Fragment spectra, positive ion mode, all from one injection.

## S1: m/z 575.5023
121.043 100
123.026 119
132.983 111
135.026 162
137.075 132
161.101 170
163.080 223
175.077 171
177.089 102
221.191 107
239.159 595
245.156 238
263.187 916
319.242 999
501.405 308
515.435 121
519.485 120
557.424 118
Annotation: Ion formula C37H67O4+; adduct and structure open. This scan alone may not settle the call. Much of the strong signal is not assigned to this ion. It comes off at 15.1 min.

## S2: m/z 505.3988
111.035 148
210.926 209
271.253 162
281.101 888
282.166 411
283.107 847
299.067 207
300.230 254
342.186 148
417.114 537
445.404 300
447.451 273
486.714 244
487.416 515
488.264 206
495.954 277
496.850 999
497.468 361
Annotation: Tentative composition C30H53N2O4+. This scan alone may not settle the call. Much of the strong signal is not assigned to this ion. It comes off at 15.2 min.

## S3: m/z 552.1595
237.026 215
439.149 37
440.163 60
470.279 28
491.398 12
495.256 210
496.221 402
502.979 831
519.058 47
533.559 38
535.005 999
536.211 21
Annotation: Reads as siloxane background ion. This scan alone may not settle the call. Estimated probability 0.93. It comes off at 15.1 min.

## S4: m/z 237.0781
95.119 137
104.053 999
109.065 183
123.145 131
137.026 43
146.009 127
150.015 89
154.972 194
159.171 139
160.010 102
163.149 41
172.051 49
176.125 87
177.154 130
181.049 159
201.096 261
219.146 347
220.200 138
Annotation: Tentative composition C12H14ClN2O+. This scan alone may not settle the call. Much of the strong signal is not assigned to this ion. It comes off at 14.4 min.

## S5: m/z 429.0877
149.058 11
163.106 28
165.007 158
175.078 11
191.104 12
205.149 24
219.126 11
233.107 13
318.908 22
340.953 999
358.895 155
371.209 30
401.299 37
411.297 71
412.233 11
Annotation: Reads as siloxane background ion. This scan alone may not settle the call. Estimated probability 0.93. It comes off at 15.1 min.

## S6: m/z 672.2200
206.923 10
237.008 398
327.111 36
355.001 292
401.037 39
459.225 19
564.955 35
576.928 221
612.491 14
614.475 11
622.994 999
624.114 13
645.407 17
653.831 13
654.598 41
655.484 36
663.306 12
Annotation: Reads as siloxane background ion. This scan alone may not settle the call. Estimated probability 0.93. It comes off at 14.0 min.

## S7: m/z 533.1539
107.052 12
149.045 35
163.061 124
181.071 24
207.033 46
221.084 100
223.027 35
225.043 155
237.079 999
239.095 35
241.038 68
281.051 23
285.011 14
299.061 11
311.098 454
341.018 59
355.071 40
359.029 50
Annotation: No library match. Candidate ion formulas, none certain: C20H29N4O11S+ 0.30. It comes off at 14.2 min.

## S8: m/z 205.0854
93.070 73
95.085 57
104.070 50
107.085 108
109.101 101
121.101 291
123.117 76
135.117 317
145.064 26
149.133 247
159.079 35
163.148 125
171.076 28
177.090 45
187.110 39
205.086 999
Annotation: Ion formula C12H13O3+; adduct and structure open. It comes off at 13.8 min.

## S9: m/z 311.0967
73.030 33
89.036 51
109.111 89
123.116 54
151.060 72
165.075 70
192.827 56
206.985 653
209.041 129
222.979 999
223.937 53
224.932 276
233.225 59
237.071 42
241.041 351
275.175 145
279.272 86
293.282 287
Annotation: Reads as siloxane background ion. This scan alone may not settle the call. Estimated probability 0.93. It comes off at 14.3 min.

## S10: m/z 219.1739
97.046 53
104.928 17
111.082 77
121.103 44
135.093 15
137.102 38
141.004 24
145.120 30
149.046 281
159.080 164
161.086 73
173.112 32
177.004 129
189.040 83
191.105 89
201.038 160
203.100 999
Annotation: Tentative composition C15H23O+. This scan alone may not settle the call. Much of the strong signal is not assigned to this ion. It comes off at 14.0 min.

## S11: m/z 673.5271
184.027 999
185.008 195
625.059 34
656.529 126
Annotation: Tentative composition C37H74N2O6P+. This scan alone may not settle the call. It comes off at 14.0 min.

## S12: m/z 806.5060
152.007 49 C3H3N3NaO3+
219.174 42 C15H23O+
241.156 37 C15H22NaO+
370.174 198 C18H25N3NaO4+
588.341 152
806.508 999 precursor
Annotation: [M+Na]+ of C48H69N3O6; a weak lead is CC(C)Cc1cc(Cn2c(=O)n(Cc3cc(CC(C)C)c(O)c(C(C)(C)C)c3)c(=O)n(Cc3cc(CC(C)C)c(O)c(C(C)(C)C)c3)c2=O)cc(C(C)(C)C)c1O or something close to it. Class: Benzene and substituted derivatives. Estimated probability 0.51. It comes off at 14.0 min.
Ranked candidates for C48H69N3O6 [M+Na]+: Irganox 3114, CC(C)(C)c1cc(Cn2c(=O)n(Cc3cc(C(C)(C)C)c(O)c(C(C)(C)C)c3)c(=O)n(Cc3cc(C(C)(C)C)c(O)c(C(C)(C)C)c3)c2=O)cc(C(C)(C)C)c1O (0.30); CC(C)Cc1cc(Cn2c(=O)n(Cc3cc(CC(C)C)c(O)c(C(C)(C)C)c3)c(=O)n(Cc3cc(CC(C)C)c(O)c(C(C)(C)C)c3)c2=O)cc(C(C)(C)C)c1O (0.03); other (0.67)

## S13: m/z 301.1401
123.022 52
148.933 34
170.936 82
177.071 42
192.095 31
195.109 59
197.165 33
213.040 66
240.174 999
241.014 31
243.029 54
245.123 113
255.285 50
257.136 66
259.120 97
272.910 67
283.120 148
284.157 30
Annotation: Tentative composition C16H22NaO4+. This scan alone may not settle the call. Much of the strong signal is not assigned to this ion. It comes off at 14.0 min.

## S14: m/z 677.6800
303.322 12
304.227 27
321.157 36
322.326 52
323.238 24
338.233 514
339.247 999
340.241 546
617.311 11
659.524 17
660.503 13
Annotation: Tentative composition C44H87N2O2+. What was isolated is the M+2 isotope of that ion. It comes off at 13.8 min.

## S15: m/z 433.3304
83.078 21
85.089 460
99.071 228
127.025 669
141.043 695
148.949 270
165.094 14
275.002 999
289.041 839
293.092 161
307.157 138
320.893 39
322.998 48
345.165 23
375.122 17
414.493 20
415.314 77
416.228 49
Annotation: Tentative composition C27H45O4+. This scan alone may not settle the call. Much of the strong signal is not assigned to this ion. It comes off at 14.7 min.

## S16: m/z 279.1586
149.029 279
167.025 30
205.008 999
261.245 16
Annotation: Tentative composition C16H23O4+. Much of the strong signal is not assigned to this ion. It comes off at 14.6 min.

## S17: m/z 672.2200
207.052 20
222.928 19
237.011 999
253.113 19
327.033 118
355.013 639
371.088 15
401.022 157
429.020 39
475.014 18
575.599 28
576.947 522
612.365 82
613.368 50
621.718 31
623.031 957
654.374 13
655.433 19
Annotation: Reads as siloxane background ion. This scan alone may not settle the call. Estimated probability 0.93. It comes off at 14.4 min.

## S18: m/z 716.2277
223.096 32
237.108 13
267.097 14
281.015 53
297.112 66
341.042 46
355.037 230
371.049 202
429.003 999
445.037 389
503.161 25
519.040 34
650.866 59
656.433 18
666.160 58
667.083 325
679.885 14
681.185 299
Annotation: Reads as siloxane background ion. This scan alone may not settle the call. Estimated probability 0.93. It comes off at 15.2 min.

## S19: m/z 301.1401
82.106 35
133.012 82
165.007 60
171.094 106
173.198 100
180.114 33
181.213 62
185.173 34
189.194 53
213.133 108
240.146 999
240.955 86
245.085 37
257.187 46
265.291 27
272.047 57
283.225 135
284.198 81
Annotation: Ion formula C16H22NaO4+; adduct and structure open. Another ion of the same compound would help confirm this. Much of the strong signal is not assigned to this ion. It comes off at 14.8 min.

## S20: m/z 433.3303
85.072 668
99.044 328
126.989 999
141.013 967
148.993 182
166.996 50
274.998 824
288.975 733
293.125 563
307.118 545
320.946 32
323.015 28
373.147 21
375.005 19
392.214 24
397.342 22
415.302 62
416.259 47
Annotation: Tentative composition C27H45O4+. Much of the strong signal is not assigned to this ion. It comes off at 14.1 min.

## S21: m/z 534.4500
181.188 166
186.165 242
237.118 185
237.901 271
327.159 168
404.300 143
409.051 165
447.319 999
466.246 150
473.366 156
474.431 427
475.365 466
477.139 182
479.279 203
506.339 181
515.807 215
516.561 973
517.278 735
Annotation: Tentative composition C33H60NO4+. This scan alone may not settle the call. Much of the strong signal is not assigned to this ion. It comes off at 15.1 min.

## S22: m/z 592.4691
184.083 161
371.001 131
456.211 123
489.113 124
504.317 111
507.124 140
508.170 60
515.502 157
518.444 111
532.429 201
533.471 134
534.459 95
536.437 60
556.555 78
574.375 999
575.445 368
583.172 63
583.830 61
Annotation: Ion formula C32H67NO6P+; adduct and structure open. This scan alone may not settle the call. Much of the strong signal is not assigned to this ion. It comes off at 14.5 min.

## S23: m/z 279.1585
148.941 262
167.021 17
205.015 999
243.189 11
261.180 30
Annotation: Tentative composition C16H23O4+. Much of the strong signal is not assigned to this ion. It comes off at 13.9 min.

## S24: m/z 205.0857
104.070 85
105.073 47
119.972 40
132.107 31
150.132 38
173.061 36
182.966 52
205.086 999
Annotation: Tentative composition C12H13O3+. This scan alone may not settle the call. It comes off at 14.4 min.

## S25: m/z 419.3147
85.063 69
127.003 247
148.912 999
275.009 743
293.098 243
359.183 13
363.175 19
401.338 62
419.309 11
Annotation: Ion formula C26H43O4+; adduct and structure open. This scan alone may not settle the call. Much of the strong signal is not assigned to this ion. It comes off at 14.6 min.

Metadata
Source: Homo sapiens
Acquired on: LTQ Velos ETD
Clinical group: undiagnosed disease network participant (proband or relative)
Method: LC-MS/MS lipidomics, positive mode
Material: blood plasma
Title: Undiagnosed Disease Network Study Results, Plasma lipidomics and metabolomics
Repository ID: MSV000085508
